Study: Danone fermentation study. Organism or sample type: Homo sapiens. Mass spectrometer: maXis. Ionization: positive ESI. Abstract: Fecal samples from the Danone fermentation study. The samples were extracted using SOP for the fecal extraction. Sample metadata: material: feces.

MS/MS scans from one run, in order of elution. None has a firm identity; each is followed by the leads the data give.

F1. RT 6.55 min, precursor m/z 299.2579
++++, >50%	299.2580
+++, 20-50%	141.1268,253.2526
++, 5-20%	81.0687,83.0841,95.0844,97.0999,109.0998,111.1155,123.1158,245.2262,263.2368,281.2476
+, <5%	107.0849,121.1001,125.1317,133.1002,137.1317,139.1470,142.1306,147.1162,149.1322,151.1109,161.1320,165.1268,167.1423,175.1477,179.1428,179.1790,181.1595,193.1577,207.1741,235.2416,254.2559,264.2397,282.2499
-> Likely formula C18H34O3 ([M+H]+, ion C18H35O3+).

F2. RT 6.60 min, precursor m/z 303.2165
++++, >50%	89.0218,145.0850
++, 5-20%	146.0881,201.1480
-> Main product ions: 201.1480 C11H21O3+, 145.0850 C7H13O3+. Ion formula C16H31O5+; adduct and structure open. (p = 0.99)

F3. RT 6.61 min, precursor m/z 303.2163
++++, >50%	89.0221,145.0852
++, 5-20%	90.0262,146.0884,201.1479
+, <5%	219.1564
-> [M+H]+ of C16H30O5, probably dibutyl 2-butoxybutanedioate, CCCCOC(=O)CC(OCCCC)C(=O)OCCCC. (p = 0.72).
Structure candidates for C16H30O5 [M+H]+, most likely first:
- dibutyl 2-butoxybutanedioate, CCCCOC(=O)CC(OCCCC)C(=O)OCCCC: 72%
- bis(2-methylpropyl) 2-(2-methylpropoxy)butanedioate, CC(C)COC(=O)CC(OCC(C)C)C(=O)OCC(C)C: 3%
- none of these: 25%

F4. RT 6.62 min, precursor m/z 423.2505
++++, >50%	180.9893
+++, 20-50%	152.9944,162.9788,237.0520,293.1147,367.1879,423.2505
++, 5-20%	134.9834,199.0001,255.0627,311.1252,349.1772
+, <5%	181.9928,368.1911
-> Main product ions: 199.0001 C4H8O7P+, 180.9893 C4H6O6P+, 162.9788 C4H4O5P+, 152.9944 C3H6O5P+, 134.9834 C3H4O4P+. [M+H]+ of C20H39O7P, probably dibutyl 2-dibutoxyphosphorylbutanedioate, CCCCOC(=O)CC(C(=O)OCCCC)P(=O)(OCCCC)OCCCC. (p = 0.76).
Structure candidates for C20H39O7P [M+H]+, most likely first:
- dibutyl 2-dibutoxyphosphorylbutanedioate, CCCCOC(=O)CC(C(=O)OCCCC)P(=O)(OCCCC)OCCCC: 76%
- none of these: 24%

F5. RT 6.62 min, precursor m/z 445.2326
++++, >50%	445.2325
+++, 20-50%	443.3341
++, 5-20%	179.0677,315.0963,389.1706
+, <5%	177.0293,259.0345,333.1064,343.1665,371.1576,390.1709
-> Ion formula probably C20H39NaO7P+.

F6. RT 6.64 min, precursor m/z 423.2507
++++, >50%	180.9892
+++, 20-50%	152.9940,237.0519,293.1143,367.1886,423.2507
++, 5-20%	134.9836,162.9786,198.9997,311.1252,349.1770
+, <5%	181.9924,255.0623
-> [M+H]+ of C20H39O7P, probably dibutyl 2-dibutoxyphosphorylbutanedioate, CCCCOC(=O)CC(C(=O)OCCCC)P(=O)(OCCCC)OCCCC. (p = 0.76).
Structure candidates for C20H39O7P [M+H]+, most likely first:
- dibutyl 2-dibutoxyphosphorylbutanedioate, CCCCOC(=O)CC(C(=O)OCCCC)P(=O)(OCCCC)OCCCC: 76%
- none of these: 24%

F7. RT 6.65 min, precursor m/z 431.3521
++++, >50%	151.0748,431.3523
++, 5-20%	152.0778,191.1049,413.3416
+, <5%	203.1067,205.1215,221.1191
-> Candidate ion formulas, none certain: C28H47O3+, score 0.93. Fragments with one fitting formula: 151.0748 C9H11O2+.

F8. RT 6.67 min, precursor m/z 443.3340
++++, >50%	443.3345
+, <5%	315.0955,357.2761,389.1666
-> Ion formula C23H48NaO6+; adduct and structure open. This ion alone may not settle the call.

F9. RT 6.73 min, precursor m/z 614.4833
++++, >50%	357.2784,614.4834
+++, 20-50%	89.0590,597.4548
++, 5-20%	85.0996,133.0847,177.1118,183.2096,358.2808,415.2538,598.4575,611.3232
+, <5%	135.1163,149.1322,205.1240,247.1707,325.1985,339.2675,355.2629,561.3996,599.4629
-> Ion formula probably C31H68NO10+.

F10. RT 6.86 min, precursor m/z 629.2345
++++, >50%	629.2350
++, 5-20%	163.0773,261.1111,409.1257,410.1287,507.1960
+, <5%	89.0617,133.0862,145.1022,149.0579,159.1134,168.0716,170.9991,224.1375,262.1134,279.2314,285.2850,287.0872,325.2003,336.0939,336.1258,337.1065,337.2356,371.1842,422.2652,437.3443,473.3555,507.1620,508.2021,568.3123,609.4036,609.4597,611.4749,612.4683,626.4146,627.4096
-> Ion formula probably C34H38NaO10+. (p = 0.65)

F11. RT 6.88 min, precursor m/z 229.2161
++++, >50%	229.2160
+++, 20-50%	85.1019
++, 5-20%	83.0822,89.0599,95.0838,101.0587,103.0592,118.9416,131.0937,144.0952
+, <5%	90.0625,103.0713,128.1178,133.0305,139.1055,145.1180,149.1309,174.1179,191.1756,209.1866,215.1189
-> Fragments: 149.1309 C11H17+, 101.0587 C5H9O2+. Likely formula C14H28O2 ([M+H]+, ion C14H29O2+).

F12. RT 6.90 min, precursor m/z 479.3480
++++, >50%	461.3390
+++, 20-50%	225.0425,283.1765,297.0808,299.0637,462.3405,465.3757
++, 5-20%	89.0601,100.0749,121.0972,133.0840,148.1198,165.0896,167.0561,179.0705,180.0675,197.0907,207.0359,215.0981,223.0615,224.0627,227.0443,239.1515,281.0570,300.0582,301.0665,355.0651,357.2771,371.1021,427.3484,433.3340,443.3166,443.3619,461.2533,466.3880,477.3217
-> Ion formula probably C30H48NaO3+. This ion alone may not settle the call. Some main peaks are unassigned, so the spectrum may be mixed.

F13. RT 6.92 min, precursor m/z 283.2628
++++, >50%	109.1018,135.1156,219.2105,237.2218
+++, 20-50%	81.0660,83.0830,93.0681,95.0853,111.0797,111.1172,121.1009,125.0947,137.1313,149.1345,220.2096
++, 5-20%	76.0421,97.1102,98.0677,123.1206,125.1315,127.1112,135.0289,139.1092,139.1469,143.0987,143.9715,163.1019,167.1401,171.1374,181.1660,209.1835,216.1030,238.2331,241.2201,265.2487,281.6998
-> Fragments with one fitting formula: 171.1374 C10H19O2+, 139.1469 C10H19+, 137.1313 C10H17+, 127.1112 C8H15O+, 125.1315 C9H17+, 111.0797 C7H11O+, 95.0853 C7H11+.

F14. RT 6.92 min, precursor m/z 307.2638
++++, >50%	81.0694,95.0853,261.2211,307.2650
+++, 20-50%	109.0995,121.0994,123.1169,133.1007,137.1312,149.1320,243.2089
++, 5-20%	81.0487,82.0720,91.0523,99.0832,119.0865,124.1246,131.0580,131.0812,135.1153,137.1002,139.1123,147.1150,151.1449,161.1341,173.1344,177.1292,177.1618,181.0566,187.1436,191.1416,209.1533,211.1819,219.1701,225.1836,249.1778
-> Precursor loses C2H6O to 261.2211. Fragments with one fitting formula: 149.1320 C11H17+, 137.1312 C10H17+, 133.1007 C10H13+, 95.0853 C7H11+, 81.0694 C6H9+.

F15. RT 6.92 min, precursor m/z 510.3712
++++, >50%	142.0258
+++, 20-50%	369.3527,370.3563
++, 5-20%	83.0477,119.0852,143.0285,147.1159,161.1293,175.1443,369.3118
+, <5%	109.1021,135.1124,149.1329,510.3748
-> Likely formula C29H52NO4P ([M+H]+, ion C29H53NO4P+). A better scan would help confirm this. (p = 0.71).
Structure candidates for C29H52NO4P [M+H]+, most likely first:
- CC(C)CCCC(C)C1CCC2C3CC=C4CC(OP(=O)(O)OCCN)CCC4(C)C3CCC12C: 12%
- none of these: 88%

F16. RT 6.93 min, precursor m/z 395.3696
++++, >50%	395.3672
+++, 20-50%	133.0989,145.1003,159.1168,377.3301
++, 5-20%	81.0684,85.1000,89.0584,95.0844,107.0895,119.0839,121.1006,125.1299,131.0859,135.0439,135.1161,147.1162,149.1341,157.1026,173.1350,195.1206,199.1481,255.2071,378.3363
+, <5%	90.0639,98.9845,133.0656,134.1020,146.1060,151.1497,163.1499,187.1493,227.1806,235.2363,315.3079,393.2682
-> Fragments with one fitting formula: 147.1162 C11H15+, 145.1003 C11H13+, 135.1161 C10H15+, 121.1006 C9H13+, 95.0844 C7H11+.
